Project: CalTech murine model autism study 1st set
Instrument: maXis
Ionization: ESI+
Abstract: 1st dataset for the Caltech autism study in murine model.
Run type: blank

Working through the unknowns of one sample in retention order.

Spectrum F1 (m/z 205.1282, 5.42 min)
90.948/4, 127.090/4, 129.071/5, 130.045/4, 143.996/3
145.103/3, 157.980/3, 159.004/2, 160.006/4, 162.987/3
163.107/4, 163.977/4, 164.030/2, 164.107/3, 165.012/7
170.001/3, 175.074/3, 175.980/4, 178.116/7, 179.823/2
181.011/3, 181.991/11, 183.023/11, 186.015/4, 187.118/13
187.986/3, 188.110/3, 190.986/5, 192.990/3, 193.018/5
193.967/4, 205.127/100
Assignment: Mass differences fit H2O to 187.118.

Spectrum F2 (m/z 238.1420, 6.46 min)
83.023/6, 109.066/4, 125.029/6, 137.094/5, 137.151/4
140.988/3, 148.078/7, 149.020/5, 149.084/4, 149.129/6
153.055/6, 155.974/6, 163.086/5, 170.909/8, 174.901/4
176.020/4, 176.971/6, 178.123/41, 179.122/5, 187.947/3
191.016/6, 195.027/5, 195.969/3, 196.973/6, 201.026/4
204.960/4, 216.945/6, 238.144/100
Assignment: Ion formula probably C13H20NO3+. A better scan would help confirm this.

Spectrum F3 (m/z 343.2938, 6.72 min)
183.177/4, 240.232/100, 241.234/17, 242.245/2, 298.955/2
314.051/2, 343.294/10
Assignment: The ion is C19H39N2O3+. A better scan would help confirm this. (p = 0.95).
Annotated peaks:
  343.294 = precursor
  240.232 = C15H30NO+

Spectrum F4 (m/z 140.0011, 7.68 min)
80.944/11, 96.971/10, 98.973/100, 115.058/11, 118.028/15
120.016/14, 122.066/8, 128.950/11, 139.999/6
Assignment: Ranked ion formulas (unconfirmed): C5H3ClN3+ 0.66. Top candidate: [M+H]+ of C5H2ClN3.

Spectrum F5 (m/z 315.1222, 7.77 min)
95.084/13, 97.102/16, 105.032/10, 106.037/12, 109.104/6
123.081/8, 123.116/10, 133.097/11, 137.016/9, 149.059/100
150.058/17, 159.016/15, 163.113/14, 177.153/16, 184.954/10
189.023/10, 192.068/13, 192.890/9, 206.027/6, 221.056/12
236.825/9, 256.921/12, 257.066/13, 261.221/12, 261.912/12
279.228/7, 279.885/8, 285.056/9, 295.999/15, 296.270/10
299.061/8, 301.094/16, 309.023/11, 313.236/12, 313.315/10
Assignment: Likely formula C18H18O5 ([M+H]+, ion C18H19O5+). Some main peaks are unassigned, so the spectrum may be mixed.

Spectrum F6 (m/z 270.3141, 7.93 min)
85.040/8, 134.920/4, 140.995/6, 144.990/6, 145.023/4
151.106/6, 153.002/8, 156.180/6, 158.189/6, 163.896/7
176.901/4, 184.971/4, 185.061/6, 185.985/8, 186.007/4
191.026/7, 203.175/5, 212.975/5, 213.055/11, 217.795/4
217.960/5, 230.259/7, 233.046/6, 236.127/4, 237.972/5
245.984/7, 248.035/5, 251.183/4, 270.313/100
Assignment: Ion formula probably C18H40N+. A better scan would help confirm this.

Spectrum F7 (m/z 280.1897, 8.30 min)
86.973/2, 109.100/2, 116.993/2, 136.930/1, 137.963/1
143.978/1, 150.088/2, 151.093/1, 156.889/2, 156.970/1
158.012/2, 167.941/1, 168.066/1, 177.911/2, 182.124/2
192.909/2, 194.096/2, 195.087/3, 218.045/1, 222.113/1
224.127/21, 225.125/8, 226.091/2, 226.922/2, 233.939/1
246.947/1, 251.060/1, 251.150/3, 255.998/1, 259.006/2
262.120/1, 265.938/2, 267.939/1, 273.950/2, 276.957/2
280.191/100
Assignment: Likely formula C16H25NO3 ([M+H]+, ion C16H26NO3+). (p = 0.84).
Annotated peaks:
  280.191 = precursor
  251.150 = C14H21NO3+•
  224.127 = C12H18NO3+ (loss of C4H8)
  168.066 = C8H10NO3+
  109.100 = C8H13+

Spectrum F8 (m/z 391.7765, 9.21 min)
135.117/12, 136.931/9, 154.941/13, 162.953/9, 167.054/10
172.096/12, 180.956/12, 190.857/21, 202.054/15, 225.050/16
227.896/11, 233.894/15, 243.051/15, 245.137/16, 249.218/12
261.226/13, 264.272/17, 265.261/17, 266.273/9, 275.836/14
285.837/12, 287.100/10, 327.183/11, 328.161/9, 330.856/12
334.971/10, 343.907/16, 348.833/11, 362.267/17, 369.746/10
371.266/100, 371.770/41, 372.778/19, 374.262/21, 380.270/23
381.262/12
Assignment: Mass differences fit HF to 371.770.
